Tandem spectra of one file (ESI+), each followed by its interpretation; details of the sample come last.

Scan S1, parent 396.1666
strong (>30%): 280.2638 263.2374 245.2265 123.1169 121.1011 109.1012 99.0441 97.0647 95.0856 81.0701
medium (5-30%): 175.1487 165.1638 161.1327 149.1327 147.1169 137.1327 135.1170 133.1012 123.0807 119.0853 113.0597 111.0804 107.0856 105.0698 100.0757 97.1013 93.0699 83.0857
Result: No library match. No formula scored well. Low-mass fragments fit 165.1638 C12H21+, 161.1327 C12H17+, 149.1327 C11H17+, 147.1169 C11H15+, 137.1327 C10H17+, 135.1170 C10H15+, 133.1012 C10H13+, 123.1169 C9H15+, 121.1011 C9H13+, 119.0853 C9H11+, 113.0597 C6H9O2+, 111.0804 C7H11O+, 109.1012 C8H13+, 107.0856 C8H11+, 105.0698 C8H9+, 100.0757 C5H10NO+, 99.0441 C5H7O2+, 97.1013 C7H13+, 97.0647 C6H9O+, 95.0856 C7H11+, 93.0699 C7H9+, 83.0857 C6H11+, 81.0701 C6H9+. RT = 670 s

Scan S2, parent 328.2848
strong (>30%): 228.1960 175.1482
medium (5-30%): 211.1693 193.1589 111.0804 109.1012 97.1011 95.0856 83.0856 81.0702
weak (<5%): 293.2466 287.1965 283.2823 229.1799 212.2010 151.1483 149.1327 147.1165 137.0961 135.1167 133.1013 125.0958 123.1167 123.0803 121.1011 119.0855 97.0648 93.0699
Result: Ion formula C19H38NO3+; adduct and structure open. A better scan would help confirm this. Confidence 0.91. RT = 617 s.
Peak formulas, by exact mass: m/z 229.1799 C13H25O3+ loss of C6H13N; m/z 228.1960 C13H26NO2+; m/z 211.1693 C13H23O2+; m/z 175.1482 C13H19+; m/z 151.1483 C11H19+; m/z 137.0961 C9H13O+; m/z 135.1167 C10H15+; m/z 133.1013 C10H13+; m/z 121.1011 C9H13+; m/z 119.0855 C9H11+; m/z 111.0804 C7H11O+; m/z 109.1012 C8H13+; m/z 97.1011 C7H13+; m/z 95.0856 C7H11+; m/z 83.0856 C6H11+; m/z 81.0702 C6H9+

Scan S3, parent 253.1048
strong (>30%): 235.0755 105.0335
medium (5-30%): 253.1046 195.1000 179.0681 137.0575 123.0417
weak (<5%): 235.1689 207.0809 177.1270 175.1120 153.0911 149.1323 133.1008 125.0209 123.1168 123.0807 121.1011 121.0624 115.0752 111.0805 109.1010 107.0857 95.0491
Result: C11H18NaO5+; most likely C11H18O5 as [M+Na]+. No structure assigned. A better scan would help confirm this. Confidence 0.78. RT = 545 s.
Peak formulas, by exact mass: m/z 253.1046 C11H18NaO5+ precursor; m/z 195.1000 C9H16NaO3+ loss of C2H2O2; m/z 179.0681 C8H12NaO3+ loss of C3H6O2; m/z 137.0575 C6H10NaO2+; m/z 123.0417 C5H8NaO2+; m/z 105.0335 C7H5O+

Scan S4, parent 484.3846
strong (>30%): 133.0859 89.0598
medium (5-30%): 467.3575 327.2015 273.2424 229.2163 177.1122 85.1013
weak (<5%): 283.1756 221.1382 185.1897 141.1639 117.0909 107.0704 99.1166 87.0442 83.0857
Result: [M+NH4]+ of C24H50O8; a weak lead is CCCCCCCCCCOCCOCCOCCOCCOCCOCCOCCO or something close to it. Likely class: Organooxygen compounds. Confidence 0.66. RT = 620 s.
Peak formulas, by exact mass: m/z 467.3575 C24H51O8+ loss of NH3; m/z 327.2015 C14H31O8+; m/z 229.2163 C14H29O2+; m/z 177.1122 C8H17O4+; m/z 133.0859 C6H13O3+; m/z 117.0909 C6H13O2+; m/z 89.0598 C4H9O2+; m/z 85.1013 C6H13+
Structure candidates for C24H50O8 [M+NH4]+, most likely first: CCCCCCCCCCOCCOCCOCCOCCOCCOCCOCCO, p=0.66; not listed, p=0.34

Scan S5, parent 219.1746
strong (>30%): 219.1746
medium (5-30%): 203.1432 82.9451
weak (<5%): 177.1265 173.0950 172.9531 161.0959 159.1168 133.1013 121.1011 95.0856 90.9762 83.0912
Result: C15H23O+; most likely C15H22O as [M+H]+. No structure assigned. Confidence 0.72. RT = 462 s.
Peak formulas, by exact mass: m/z 219.1746 C15H23O+ precursor; m/z 203.1432 C14H19O+ loss of CH4; m/z 161.0959 C11H13O+ loss of C4H10; m/z 159.1168 C12H15+ loss of C3H8O; m/z 133.1013 C10H13+ loss of C5H10O; m/z 121.1011 C9H13+ loss of C6H10O; m/z 95.0856 C7H11+
Structure candidates for C15H22O [M+H]+, most likely first: 3,5-Di-tert-butylbenzaldehyde, CC(C)(C)c1cc(C=O)cc(C(C)(C)C)c1, p=0.18; not listed, p=0.82

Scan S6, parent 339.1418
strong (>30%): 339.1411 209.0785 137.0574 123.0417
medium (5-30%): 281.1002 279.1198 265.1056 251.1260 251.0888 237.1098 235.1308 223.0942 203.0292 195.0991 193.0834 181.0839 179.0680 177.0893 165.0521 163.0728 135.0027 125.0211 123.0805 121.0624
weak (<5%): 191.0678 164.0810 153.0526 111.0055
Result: C15H24NaO7+; most likely C15H24O7 as [M+Na]+. No structure assigned. Confidence 0.90. RT = 777 s.
Peak formulas, by exact mass: m/z 339.1411 C15H24NaO7+ precursor; m/z 281.1002 C12H18NaO6+ loss of C3H6O; m/z 279.1198 C13H20NaO5+ loss of C2H4O2; m/z 265.1056 C12H18NaO5+ loss of C3H6O2; m/z 251.1260 C12H20NaO4+ loss of C3H4O3; m/z 251.0888 C11H16NaO5+ loss of C4H8O2; m/z 237.1098 C11H18NaO4+; m/z 235.1308 C12H20NaO3+; m/z 223.0942 C10H16NaO4+; m/z 209.0785 C9H14NaO4+; m/z 195.0991 C9H16NaO3+; m/z 193.0834 C9H14NaO3+; m/z 191.0678 C9H12NaO3+; m/z 181.0839 C8H14NaO3+; m/z 179.0680 C8H12NaO3+; m/z 177.0893 C9H14NaO2+; m/z 165.0521 C7H10NaO3+; m/z 163.0728 C8H12NaO2+; m/z 153.0526 C6H10NaO3+; m/z 137.0574 C6H10NaO2+; m/z 125.0211 C4H6NaO3+; m/z 123.0417 C5H8NaO2+; m/z 121.0624 C6H10NaO+; m/z 111.0055 C3H4NaO3+

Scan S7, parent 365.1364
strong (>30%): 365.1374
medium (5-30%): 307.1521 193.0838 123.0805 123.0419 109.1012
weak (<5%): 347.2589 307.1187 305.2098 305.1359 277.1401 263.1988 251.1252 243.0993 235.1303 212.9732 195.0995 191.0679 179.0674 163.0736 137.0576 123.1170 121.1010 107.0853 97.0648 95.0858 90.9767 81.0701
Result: C20H22NaO5+; most likely C20H22O5 as [M+Na]+. No structure assigned. Confidence 0.89. RT = 630 s.
Peak formulas, by exact mass: m/z 365.1374 C20H22NaO5+ precursor; m/z 243.0993 C13H16NaO3+; m/z 195.0995 C9H16NaO3+; m/z 193.0838 C9H14NaO3+; m/z 191.0679 C9H12NaO3+; m/z 179.0674 C8H12NaO3+; m/z 163.0736 C8H12NaO2+; m/z 137.0576 C6H10NaO2+; m/z 123.1170 C9H15+; m/z 123.0419 C5H8NaO2+; m/z 121.1010 C9H13+; m/z 109.1012 C8H13+; m/z 107.0853 C8H11+; m/z 97.0648 C6H9O+; m/z 95.0858 C7H11+; m/z 81.0701 C6H9+

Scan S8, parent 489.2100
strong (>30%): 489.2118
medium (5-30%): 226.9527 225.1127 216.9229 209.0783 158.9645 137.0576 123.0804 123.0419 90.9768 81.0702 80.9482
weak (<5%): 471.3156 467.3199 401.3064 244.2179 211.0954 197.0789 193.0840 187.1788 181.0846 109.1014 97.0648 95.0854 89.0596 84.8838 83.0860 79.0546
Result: Ion formula probably C24H34NaO9+. Confidence 0.81. RT = 632 s.
Peak formulas, by exact mass: m/z 489.2118 C24H34NaO9+ precursor; m/z 244.2179 C18H28+•; m/z 225.1127 C12H17O4+; m/z 209.0783 C9H14NaO4+; m/z 197.0789 C8H14NaO4+; m/z 193.0840 C9H14NaO3+; m/z 181.0846 C8H14NaO3+; m/z 137.0576 C6H10NaO2+; m/z 123.0419 C5H8NaO2+; m/z 109.1014 C8H13+; m/z 97.0648 C6H9O+; m/z 95.0854 C7H11+; m/z 89.0596 C4H9O2+; m/z 83.0860 C6H11+; m/z 81.0702 C6H9+; m/z 79.0546 C6H7+

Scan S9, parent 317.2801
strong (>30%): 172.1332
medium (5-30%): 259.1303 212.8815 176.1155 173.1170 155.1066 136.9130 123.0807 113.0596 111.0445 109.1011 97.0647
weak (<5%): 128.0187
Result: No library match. Tentative formulas, best first: C17H37N2O3+ (77% of fragment height). The first would be C17H36N2O3 as [M+H]+. Assuming C17H37N2O3+: main product ions: 173.1170 C9H17O3+, 172.1332 C9H18NO2+, 155.1066 C9H15O2+, 113.0596 C6H9O2+, 111.0445 C6H7O2+, 109.1011 C8H13+, 97.0647 C6H9O+. RT = 482 s

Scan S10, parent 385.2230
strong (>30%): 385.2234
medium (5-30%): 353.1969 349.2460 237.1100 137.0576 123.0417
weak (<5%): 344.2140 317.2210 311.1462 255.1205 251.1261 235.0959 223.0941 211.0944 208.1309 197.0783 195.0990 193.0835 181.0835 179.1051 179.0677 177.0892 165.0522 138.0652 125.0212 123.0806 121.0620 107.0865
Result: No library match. No formula scored well. Losses from the precursor: CH4O to 353.1969, HCl to 349.2460. RT = 507 s

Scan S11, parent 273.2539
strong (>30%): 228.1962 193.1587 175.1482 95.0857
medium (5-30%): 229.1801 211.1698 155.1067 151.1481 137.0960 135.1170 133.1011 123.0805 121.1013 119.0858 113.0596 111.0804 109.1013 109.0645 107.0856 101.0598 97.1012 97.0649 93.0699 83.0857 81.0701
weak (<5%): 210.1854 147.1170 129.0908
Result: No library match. Tentative formulas, best first: C15H33N2O2+ (72% of fragment height). Losses from the precursor: C2H7N to 228.1962. Low-mass fragments fit 151.1481 C11H19+, 109.1013 C8H13+, 101.0598 C5H9O2+, 97.1012 C7H13+, 95.0857 C7H11+, 83.0857 C6H11+, 81.0701 C6H9+. RT = 494 s

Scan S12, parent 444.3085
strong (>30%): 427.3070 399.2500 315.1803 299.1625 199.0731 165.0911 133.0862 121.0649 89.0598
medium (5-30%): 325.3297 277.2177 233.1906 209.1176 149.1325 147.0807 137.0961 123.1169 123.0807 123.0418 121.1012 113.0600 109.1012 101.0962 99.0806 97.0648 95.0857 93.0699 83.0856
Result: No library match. No formula scored well. Losses from the precursor: C2H7N to 399.2500. Low-mass fragments fit 149.1325 C11H17+, 137.0961 C9H13O+, 133.0862 C6H13O3+, 123.1169 C9H15+, 121.1012 C9H13+, 121.0649 C8H9O+, 113.0600 C6H9O2+, 109.1012 C8H13+, 101.0962 C6H13O+, 99.0806 C6H11O+, 97.0648 C6H9O+, 95.0857 C7H11+, 93.0699 C7H9+, 89.0598 C4H9O2+, 83.0856 C6H11+. RT = 628 s

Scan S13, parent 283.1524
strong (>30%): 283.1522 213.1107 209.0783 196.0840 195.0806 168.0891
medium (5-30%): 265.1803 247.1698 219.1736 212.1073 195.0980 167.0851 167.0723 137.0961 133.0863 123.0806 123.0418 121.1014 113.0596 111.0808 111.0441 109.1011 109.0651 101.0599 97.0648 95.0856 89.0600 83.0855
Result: Ion formula C18H20NO2+; adduct and structure open. The selected precursor is its M+1 isotope peak. RT = 547 s

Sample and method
MS platform: Q Exactive
Sample metadata: run type: blank
Dataset: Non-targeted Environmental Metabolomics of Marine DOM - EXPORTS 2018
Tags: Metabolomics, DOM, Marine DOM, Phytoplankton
